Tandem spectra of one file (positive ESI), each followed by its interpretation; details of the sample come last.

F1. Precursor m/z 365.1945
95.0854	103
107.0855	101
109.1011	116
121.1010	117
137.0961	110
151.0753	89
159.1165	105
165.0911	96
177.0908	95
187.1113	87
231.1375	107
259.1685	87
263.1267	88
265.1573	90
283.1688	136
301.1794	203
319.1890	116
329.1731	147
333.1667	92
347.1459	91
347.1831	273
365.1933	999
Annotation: Mass differences fit H2O to 347.1831, 2 H2O to 329.1731, CH2O2 to 319.1890, CH2O2 + H2O to 301.1794. Small ions: 159.1165 C12H15+, 137.0961 C9H13O+, 121.1010 C9H13+, 109.1011 C8H13+, 107.0855 C8H11+, 95.0854 C7H11+. Formula candidates: C15H30ClN4O4+, score 0.13. tR 970 s.

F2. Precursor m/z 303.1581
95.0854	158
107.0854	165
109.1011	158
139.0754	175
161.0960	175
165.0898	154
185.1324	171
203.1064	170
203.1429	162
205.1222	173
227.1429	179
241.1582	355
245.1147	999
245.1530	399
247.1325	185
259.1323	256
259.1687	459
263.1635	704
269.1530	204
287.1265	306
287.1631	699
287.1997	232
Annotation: Likely formula C16H24O4 ([M+Na]+, ion C16H24NaO4+). A better scan would help confirm this. tR 971 s.
Fragment ions: 287.1265 = C15H20NaO4+ (loss of CH4); 263.1635 = C16H23O3+ (loss of HNaO); 247.1325 = C15H19O3+ (loss of CH5NaO); 245.1530 = C16H21O2+ (loss of H3NaO2); 245.1147 = C13H18NaO3+ (loss of C3H6O); 227.1429 = C16H19O+ (loss of H5NaO3); 205.1222 = C13H17O2+ (loss of C3H7NaO2); 203.1429 = C14H19O+ (loss of C2H5NaO3); 203.1064 = C13H15O2+ (loss of C3H9NaO2); 185.1324 = C14H17+ (loss of C2H7NaO4); 161.0960 = C11H13O+ (loss of C5H11NaO3); 139.0754 = C8H11O2+ (loss of C8H13NaO2); 109.1011 = C8H13+ (loss of C8H11NaO4); 107.0854 = C8H11+ (loss of C8H13NaO4); 95.0854 = C7H11+

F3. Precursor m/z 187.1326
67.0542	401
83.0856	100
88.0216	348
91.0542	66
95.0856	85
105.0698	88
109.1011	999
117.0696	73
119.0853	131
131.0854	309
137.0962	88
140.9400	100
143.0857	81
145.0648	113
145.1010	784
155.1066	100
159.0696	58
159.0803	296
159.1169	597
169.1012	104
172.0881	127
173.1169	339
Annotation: Likely formula C10H18O3 ([M+H]+, ion C10H19O3+). tR 978 s.

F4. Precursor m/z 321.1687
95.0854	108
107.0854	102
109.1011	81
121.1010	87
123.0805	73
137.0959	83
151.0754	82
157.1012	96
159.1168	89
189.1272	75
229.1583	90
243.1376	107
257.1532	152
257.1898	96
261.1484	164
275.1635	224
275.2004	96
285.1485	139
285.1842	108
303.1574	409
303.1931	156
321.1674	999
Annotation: Mass differences fit H2O to 303.1574, CH2O2 to 275.1635, C2H4O2 to 261.1484, CH2O2 + H2O to 257.1532. Small ions: 159.1168 C12H15+, 157.1012 C12H13+, 137.0959 C9H13O+, 123.0805 C8H11O+, 121.1010 C9H13+, 109.1011 C8H13+, 107.0854 C8H11+, 95.0854 C7H11+. tR 980 s.

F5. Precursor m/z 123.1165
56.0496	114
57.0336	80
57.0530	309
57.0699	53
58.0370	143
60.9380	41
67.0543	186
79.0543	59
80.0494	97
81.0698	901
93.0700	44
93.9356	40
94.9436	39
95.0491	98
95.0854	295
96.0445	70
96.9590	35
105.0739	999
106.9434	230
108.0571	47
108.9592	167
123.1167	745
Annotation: Composition C9H15+; not identified further. May be an in-source fragment. tR 980 s.

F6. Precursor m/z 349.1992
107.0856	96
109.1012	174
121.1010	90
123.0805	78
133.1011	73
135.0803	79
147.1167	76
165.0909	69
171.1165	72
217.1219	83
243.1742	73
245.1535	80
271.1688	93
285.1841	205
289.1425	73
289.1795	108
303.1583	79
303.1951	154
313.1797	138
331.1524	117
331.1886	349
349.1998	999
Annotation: Ion formula probably C20H29O5+. tR 1000 s.
Fragment ions: 349.1998 = C20H29O5+ (precursor); 313.1797 = C20H25O3+ (loss of 2 H2O); 303.1951 = C19H27O3+ (loss of CH2O2); 303.1583 = C18H23O4+ (loss of C2H6O); 289.1795 = C18H25O3+ (loss of C2H4O2); 289.1425 = C17H21O4+ (loss of C3H8O); 285.1841 = C19H25O2+ (loss of CH2O2 + H2O); 271.1688 = C18H23O2+ (loss of C2H6O3); 245.1535 = C16H21O2+ (loss of C4H8O3); 243.1742 = C17H23O+ (loss of C3H6O4); 217.1219 = C14H17O2+ (loss of C6H12O3); 171.1165 = C13H15+ (loss of C7H14O5); 165.0909 = C10H13O2+ (loss of C10H16O3); 147.1167 = C11H15+; 135.0803 = C9H11O+; 133.1011 = C10H13+; 123.0805 = C8H11O+; 121.1010 = C9H13+; 109.1012 = C8H13+; 107.0856 = C8H11+

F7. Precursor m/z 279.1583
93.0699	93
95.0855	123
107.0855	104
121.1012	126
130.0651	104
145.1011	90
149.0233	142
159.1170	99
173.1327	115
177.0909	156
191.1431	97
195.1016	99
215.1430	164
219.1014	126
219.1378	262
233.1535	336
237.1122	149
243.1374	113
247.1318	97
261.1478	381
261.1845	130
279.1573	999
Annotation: Ion formula probably C14H24NaO4+. tR 1002 s.
Fragment ions: 279.1573 = C14H24NaO4+ (precursor); 219.1378 = C14H19O2+ (loss of H5NaO2); 195.1016 = C11H15O3+ (loss of C3H9NaO); 191.1431 = C13H19O+ (loss of CH5NaO3); 177.0909 = C11H13O2+ (loss of C3H11NaO2); 173.1327 = C13H17+ (loss of CH7NaO4); 159.1170 = C12H15+ (loss of C2H9NaO4); 145.1011 = C11H13+ (loss of C3H11NaO4); 121.1012 = C9H13+ (loss of C5H11NaO4); 107.0855 = C8H11+ (loss of C6H13NaO4); 95.0855 = C7H11+ (loss of C7H13NaO4); 93.0699 = C7H9+ (loss of C7H15NaO4)

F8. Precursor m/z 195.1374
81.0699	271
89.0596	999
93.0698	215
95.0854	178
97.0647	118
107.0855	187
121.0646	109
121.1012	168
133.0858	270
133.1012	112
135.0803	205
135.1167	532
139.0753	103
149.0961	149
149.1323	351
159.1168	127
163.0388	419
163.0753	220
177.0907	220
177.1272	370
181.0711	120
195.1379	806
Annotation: Likely formula C12H18O2 ([M+H]+, ion C12H19O2+). tR 1002 s.
Fragment ions: 195.1379 = C12H19O2+ (precursor); 177.1272 = C12H17O+ (loss of H2O); 159.1168 = C12H15+ (loss of 2 H2O); 149.1323 = C11H17+ (loss of CH2O2); 149.0961 = C10H13O+ (loss of C2H6O); 139.0753 = C8H11O2+ (loss of C4H8); 135.1167 = C10H15+ (loss of C2H4O2); 135.0803 = C9H11O+ (loss of C3H8O); 133.1012 = C10H13+ (loss of C2H6O2); 121.1012 = C9H13+ (loss of C3H6O2); 121.0646 = C8H9O+ (loss of C4H10O); 107.0855 = C8H11+ (loss of C4H8O2); 97.0647 = C6H9O+ (loss of C6H10O); 95.0854 = C7H11+ (loss of C5H8O2); 93.0698 = C7H9+ (loss of C5H10O2); 81.0699 = C6H9+ (loss of C6H10O2)

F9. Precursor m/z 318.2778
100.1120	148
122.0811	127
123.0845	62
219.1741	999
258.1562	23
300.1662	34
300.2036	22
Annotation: Small ions: 100.1120 C6H14N+. Formula candidates: C21H36NO+, score 0.25. tR 1004 s.

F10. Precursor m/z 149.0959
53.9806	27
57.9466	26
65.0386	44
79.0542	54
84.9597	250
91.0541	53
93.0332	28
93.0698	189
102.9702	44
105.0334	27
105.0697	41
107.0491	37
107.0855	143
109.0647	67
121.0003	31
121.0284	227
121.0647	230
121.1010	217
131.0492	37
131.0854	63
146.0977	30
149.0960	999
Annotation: Composition C10H13O+; not identified further. tR 1005 s.
Fragment ions: 149.0960 = C10H13O+ (precursor); 131.0854 = C10H11+ (loss of H2O); 121.1010 = C9H13+ (loss of CO); 121.0647 = C8H9O+ (loss of C2H4); 109.0647 = C7H9O+ (loss of C3H4); 107.0855 = C8H11+ (loss of C2H2O); 107.0491 = C7H7O+ (loss of C3H6); 105.0697 = C8H9+ (loss of C2H4O); 105.0334 = C7H5O+ (loss of C3H8); 93.0698 = C7H9+ (loss of C3H4O); 93.0332 = C6H5O+ (loss of C4H8); 91.0541 = C7H7+ (loss of C3H6O); 79.0542 = C6H7+ (loss of C4H6O); 65.0386 = C5H5+ (loss of C5H8O)

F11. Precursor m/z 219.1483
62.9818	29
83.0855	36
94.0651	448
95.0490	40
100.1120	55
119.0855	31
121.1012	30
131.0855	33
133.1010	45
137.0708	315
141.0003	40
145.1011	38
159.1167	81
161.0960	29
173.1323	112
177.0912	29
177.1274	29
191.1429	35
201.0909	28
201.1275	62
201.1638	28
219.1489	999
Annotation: [M+H]+ of C13H18N2O, probably 1-cyclohexyl-3-phenylurea, O=C(Nc1ccccc1)NC1CCCCC1. Class: Benzene and substituted derivatives. tR 1009 s.
Fragment ions: 219.1489 = C13H19N2O+ (precursor); 177.1274 = C12H17O+ (loss of CH2N2); 161.0960 = C11H13O+ (loss of C2H6N2); 159.1167 = C12H15+ (loss of CH4N2O); 145.1011 = C11H13+ (loss of C2H6N2O); 137.0708 = C7H9N2O+ (loss of C6H10); 133.1010 = C10H13+ (loss of C3H6N2O); 131.0855 = C10H11+ (loss of C3H8N2O); 121.1012 = C9H13+ (loss of C4H6N2O); 119.0855 = C9H11+ (loss of C4H8N2O); 100.1120 = C6H14N+ (loss of C7H5NO); 95.0490 = C6H7O+ (loss of C7H12N2); 94.0651 = C6H8N+ (loss of C7H11NO); 83.0855 = C6H11+ (loss of C7H8N2O)
Chance of each structure for C13H18N2O [M+H]+: 1-cyclohexyl-3-phenylurea, O=C(Nc1ccccc1)NC1CCCCC1 (0.77); something else (0.23)

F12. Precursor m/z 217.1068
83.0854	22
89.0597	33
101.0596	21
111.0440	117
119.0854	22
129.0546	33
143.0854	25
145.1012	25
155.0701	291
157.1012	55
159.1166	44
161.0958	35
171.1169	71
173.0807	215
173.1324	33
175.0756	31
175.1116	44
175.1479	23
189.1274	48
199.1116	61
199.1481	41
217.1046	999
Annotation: Formula candidates: C10H17O5+, score 0.68. The first would be C10H16O5 as [M+H]+. Assuming C10H17O5+: fragment formulas: 173.0807 C8H13O4+, 155.0701 C8H11O3+, 129.0546 C6H9O3+, 119.0854 C9H11+, 111.0440 C6H7O2+, 101.0596 C5H9O2+, 89.0597 C4H9O2+, 83.0854 C6H11+. tR 1010 s.

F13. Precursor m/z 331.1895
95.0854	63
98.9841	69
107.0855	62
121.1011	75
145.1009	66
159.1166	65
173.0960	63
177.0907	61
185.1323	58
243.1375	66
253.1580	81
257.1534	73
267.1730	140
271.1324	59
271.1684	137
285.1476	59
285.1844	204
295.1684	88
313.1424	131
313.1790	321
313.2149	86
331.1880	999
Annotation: Mass differences fit H2O to 313.1790, CH2O2 to 285.1844, C2H4O2 to 271.1684, CH2O2 + H2O to 267.1730. Small ions: 159.1166 C12H15+, 145.1009 C11H13+, 121.1011 C9H13+, 107.0855 C8H11+, 95.0854 C7H11+. tR 1010 s.

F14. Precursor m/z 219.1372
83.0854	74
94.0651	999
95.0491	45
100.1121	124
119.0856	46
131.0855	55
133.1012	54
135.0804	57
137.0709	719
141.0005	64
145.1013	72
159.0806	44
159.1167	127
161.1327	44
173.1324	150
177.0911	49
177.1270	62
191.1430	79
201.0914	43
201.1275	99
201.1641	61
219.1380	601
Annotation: Composition C14H19O2+; not identified further. tR 1013 s.

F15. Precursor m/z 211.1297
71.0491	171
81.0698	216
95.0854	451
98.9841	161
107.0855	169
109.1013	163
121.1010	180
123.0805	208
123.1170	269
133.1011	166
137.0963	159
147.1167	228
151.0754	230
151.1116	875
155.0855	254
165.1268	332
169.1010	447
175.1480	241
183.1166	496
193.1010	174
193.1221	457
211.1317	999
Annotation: Ion formula probably C10H20NaO3+. The call may need more than this one scan. tR 1029 s.

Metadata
Acquired on: Q Exactive HF
Preparation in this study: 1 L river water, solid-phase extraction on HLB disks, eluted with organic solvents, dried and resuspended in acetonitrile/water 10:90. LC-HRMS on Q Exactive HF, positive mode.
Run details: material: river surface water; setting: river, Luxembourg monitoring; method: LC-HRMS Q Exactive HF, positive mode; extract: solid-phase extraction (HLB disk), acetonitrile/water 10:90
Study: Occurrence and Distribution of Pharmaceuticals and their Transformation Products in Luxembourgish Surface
